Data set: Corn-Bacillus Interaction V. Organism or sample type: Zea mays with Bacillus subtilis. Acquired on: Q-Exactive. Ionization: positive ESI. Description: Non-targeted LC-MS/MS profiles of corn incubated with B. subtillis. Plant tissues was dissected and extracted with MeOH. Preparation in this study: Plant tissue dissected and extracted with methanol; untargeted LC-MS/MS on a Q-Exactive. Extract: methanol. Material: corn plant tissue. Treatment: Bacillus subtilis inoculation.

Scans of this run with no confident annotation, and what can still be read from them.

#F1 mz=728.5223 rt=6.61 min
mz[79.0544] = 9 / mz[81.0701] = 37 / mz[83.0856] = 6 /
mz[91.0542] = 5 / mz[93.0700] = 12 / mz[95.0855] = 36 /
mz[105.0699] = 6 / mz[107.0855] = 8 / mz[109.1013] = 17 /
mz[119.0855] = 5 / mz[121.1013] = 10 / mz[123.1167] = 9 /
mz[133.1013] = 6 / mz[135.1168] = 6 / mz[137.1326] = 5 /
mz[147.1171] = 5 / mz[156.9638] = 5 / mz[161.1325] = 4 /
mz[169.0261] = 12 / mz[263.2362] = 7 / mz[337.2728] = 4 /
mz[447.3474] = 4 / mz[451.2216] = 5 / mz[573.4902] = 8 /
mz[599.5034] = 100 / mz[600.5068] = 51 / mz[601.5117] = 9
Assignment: Tentative composition C40H75NO8P+. Confidence 0.79.
Peaks: m/z 599.5034 C39H67O4+ | m/z 573.4902 C37H65O4+ | m/z 447.3474 C28H47O4+ | m/z 337.2728 C21H37O3+ | m/z 263.2362 C18H31O+ | m/z 169.0261 C4H10O5P+ | m/z 161.1325 C12H17+ | m/z 147.1171 C11H15+ | m/z 137.1326 C10H17+ | m/z 135.1168 C10H15+ | m/z 133.1013 C10H13+ | m/z 123.1167 C9H15+ | m/z 121.1013 C9H13+ | m/z 119.0855 C9H11+ | m/z 109.1013 C8H13+ | m/z 107.0855 C8H11+ | m/z 105.0699 C8H9+ | m/z 95.0855 C7H11+ | m/z 93.0700 C7H9+ | m/z 91.0542 C7H7+ | m/z 83.0856 C6H11+ | m/z 81.0701 C6H9+ | m/z 79.0544 C6H7+

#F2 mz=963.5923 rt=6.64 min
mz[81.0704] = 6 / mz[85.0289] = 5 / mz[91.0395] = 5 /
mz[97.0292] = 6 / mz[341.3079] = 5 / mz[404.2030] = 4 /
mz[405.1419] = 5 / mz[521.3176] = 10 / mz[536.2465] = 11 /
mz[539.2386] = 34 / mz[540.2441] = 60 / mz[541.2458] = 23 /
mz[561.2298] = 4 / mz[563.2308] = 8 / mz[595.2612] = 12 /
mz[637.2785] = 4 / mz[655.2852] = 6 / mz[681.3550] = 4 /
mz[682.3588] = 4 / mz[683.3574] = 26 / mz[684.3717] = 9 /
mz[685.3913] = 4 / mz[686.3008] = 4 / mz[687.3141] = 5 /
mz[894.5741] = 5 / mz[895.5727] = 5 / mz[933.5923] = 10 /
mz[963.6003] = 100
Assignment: Fragments with one fitting formula: 97.0292 C5H5O2+, 91.0395 C3H7O3+, 85.0289 C4H5O2+, 81.0704 C6H9+.

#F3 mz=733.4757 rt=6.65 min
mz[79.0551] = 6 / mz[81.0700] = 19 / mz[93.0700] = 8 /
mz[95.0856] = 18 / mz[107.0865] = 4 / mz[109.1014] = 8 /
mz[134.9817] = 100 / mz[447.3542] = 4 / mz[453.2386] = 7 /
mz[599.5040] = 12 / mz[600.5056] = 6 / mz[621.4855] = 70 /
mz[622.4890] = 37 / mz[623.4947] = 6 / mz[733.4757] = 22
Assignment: Tentatively CCCCCC=CCC=CCCCCCCCC(=O)OCC(COP(=O)(O)OC)OC(=O)CCCCCCCC=CCC=CCCCCC or a related isomer (C40H71O8P, [M+Na]+). A better scan would help confirm this. Confidence 0.54.
Peaks: m/z 733.4757 C40H71NaO8P+ (precursor) | m/z 599.5040 C39H67O4+ | m/z 134.9817 CH5NaO4P+ | m/z 109.1014 C8H13+ | m/z 107.0865 C8H11+ | m/z 95.0856 C7H11+ | m/z 93.0700 C7H9+ | m/z 81.0700 C6H9+ | m/z 79.0551 C6H7+
Possible structures for C40H71O8P [M+Na]+ (probability): CCCCCC=CCC=CCCCCCCCC(=O)OCC(COP(=O)(O)OC)OC(=O)CCCCCCCC=CCC=CCCCCC: 0.54 | CCC=CCC=CCC=CCCCCCCCCCC(=O)OC(COC(=O)CCCCCCCC=CCCCCCC)COP(=O)(O)OC: 0.03 | not listed: 0.43
